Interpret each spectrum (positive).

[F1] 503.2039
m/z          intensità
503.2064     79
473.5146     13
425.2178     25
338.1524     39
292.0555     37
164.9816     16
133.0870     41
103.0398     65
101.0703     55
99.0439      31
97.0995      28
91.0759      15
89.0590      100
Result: Small ions: 103.0398 C4H7O3+, 101.0703 C4H9N2O+, 91.0759 C4H11O2+, 89.0590 C4H9O2+. It comes off at 7.2 min.

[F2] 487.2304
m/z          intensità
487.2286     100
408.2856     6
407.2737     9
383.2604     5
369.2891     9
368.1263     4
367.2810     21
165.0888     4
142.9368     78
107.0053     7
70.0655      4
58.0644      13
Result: Precursor loses SO3 to 407.2737. Small ions: 70.0655 C4H8N+, 58.0644 C3H8N+. It comes off at 7.2 min.

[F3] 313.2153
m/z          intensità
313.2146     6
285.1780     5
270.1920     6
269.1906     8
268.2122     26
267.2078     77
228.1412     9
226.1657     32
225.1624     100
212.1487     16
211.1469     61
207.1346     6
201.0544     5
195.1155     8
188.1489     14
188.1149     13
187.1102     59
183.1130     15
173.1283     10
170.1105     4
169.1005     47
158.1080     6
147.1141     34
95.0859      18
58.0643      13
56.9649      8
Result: The ion is C21H29O2+. This scan alone may not settle the call. It comes off at 7.3 min.

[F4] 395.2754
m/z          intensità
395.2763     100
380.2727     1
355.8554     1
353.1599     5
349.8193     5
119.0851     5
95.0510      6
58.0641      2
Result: Small ions: 119.0851 C9H11+, 58.0641 C3H8N+. It comes off at 7.2 min.

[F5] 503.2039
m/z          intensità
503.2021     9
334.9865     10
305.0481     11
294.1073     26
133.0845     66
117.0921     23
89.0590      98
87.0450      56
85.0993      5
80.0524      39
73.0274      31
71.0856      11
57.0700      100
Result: Small ions: 89.0590 C4H9O2+, 73.0274 C3H5O2+, 71.0856 C5H11+, 57.0700 C4H9+. It comes off at 7.3 min.

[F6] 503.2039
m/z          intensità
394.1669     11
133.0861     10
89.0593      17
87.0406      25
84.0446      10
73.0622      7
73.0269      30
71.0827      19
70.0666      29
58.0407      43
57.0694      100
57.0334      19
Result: Small ions: 133.0861 C6H13O3+, 89.0593 C4H9O2+, 84.0446 C4H6NO+, 57.0694 C4H9+, 57.0334 C3H5O+. It comes off at 7.3 min.

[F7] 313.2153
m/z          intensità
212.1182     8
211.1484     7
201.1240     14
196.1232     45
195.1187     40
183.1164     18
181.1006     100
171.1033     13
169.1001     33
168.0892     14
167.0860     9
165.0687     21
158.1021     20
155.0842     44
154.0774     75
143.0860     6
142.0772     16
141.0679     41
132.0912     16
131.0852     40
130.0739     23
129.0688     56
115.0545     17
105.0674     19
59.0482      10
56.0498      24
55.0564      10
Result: Ion C21H29O2+, likely [M+H]+ of C21H28O2; structure open. It comes off at 7.3 min.
Assigned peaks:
m/z 59.0482 C3H7O+
m/z 115.0545 C9H7+ (C12H22O2 lost)
m/z 129.0688 C10H9+ (C11H20O2 lost)
m/z 131.0852 C10H11+ (C11H18O2 lost)
m/z 142.0772 C11H10+•
m/z 143.0860 C11H11+ (C10H18O2 lost)
m/z 154.0774 C12H10+•
m/z 165.0687 C13H9+ (C8H20O2 lost)
m/z 167.0860 C13H11+ (C8H18O2 lost)
m/z 169.1001 C13H13+ (C8H16O2 lost)
m/z 181.1006 C14H13+ (C7H16O2 lost)
m/z 183.1164 C14H15+ (C7H14O2 lost)
m/z 196.1232 C15H16+•
m/z 211.1484 C16H19+ (C5H10O2 lost)

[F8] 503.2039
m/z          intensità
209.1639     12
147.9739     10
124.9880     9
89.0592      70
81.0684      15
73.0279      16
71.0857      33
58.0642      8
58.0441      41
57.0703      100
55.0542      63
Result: Small ions: 89.0592 C4H9O2+, 73.0279 C3H5O2+, 71.0857 C5H11+, 58.0642 C3H8N+, 57.0703 C4H9+, 55.0542 C4H7+. It comes off at 7.3 min.

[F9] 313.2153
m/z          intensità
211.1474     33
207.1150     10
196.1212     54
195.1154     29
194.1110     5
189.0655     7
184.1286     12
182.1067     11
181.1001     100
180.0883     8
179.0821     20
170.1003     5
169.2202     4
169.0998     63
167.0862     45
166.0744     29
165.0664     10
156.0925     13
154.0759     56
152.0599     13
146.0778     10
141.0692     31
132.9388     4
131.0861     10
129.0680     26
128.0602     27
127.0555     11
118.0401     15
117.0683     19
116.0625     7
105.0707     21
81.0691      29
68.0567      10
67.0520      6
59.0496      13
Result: Best ion formula, uncertain: C21H29O2+. It comes off at 7.3 min.

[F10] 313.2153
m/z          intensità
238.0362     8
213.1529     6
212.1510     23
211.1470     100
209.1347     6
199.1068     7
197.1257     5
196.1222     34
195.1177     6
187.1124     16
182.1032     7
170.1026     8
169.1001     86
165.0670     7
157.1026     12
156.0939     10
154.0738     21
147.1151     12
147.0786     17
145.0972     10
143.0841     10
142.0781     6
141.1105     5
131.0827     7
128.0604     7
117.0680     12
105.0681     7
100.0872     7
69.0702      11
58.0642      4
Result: The ion is C21H29O2+. This scan alone may not settle the call. It comes off at 7.3 min.
Assigned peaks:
m/z 69.0702 C5H9+
m/z 169.1001 C13H13+ (C8H16O2 lost)
m/z 187.1124 C13H15O+ (C8H14O lost)
m/z 195.1177 C15H15+ (C6H14O2 lost)
m/z 211.1470 C16H19+ (C5H10O2 lost)

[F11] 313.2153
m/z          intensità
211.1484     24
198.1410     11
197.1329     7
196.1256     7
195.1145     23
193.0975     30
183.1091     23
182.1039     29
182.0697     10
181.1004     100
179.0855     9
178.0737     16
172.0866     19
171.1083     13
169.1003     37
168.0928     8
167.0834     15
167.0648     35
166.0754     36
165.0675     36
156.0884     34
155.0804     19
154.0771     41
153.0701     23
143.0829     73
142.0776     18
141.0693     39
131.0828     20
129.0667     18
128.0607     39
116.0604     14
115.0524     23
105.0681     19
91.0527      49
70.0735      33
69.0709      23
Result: Ion C21H29O2+, likely [M+H]+ of C21H28O2; structure open. Some main peaks are unassigned, so the spectrum may be mixed. It comes off at 7.2 min.

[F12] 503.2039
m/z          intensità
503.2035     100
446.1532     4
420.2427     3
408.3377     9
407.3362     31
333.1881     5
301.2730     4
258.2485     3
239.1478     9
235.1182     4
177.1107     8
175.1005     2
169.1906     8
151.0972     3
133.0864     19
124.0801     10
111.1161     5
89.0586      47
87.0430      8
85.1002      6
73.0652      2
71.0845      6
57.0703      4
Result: Small ions: 133.0864 C6H13O3+, 111.1161 C8H15+, 89.0586 C4H9O2+, 87.0430 C4H7O2+, 85.1002 C6H13+, 71.0845 C5H11+, 57.0703 C4H9+. It comes off at 7.3 min.

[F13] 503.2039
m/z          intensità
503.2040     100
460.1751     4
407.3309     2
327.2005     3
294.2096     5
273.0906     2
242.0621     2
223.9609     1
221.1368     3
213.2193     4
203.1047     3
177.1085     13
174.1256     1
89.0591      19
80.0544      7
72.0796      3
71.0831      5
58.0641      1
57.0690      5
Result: Small ions: 89.0591 C4H9O2+, 58.0641 C3H8N+, 57.0690 C4H9+. It comes off at 7.2 min.

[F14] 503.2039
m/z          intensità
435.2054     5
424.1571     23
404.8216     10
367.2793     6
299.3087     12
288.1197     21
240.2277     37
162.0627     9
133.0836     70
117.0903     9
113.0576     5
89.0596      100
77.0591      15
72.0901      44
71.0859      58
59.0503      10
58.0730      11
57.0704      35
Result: Small ions: 89.0596 C4H9O2+, 77.0591 C3H9O2+, 71.0859 C5H11+, 57.0704 C4H9+. It comes off at 7.3 min.

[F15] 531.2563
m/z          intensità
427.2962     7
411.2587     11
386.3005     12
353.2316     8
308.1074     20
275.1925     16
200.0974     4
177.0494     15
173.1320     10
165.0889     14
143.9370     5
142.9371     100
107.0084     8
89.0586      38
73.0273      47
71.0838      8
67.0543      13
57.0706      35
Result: Small ions: 173.1320 C13H17+, 89.0586 C4H9O2+, 73.0273 C3H5O2+, 67.0543 C5H7+, 57.0706 C4H9+. It comes off at 7.3 min.

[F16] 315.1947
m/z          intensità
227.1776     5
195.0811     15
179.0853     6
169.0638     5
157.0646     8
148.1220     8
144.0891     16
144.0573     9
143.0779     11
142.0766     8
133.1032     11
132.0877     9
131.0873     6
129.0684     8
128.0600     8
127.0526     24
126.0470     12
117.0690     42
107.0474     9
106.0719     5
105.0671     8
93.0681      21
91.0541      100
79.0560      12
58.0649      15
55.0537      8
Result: Ion C20H27O3+, likely [M+H]+ of C20H26O3; structure open. It comes off at 7.1 min.
Assigned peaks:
m/z 55.0537 C4H7+
m/z 91.0541 C7H7+
m/z 117.0690 C9H9+ (C11H18O3 lost)
m/z 126.0470 C10H6+•
m/z 157.0646 C11H9O+ (C9H18O2 lost)
m/z 169.0638 C12H9O+ (C8H18O2 lost)

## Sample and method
Species: Tolypocladium inflatum
Mass spectrometer: 6545 Q-TOF LC/MS
Preparation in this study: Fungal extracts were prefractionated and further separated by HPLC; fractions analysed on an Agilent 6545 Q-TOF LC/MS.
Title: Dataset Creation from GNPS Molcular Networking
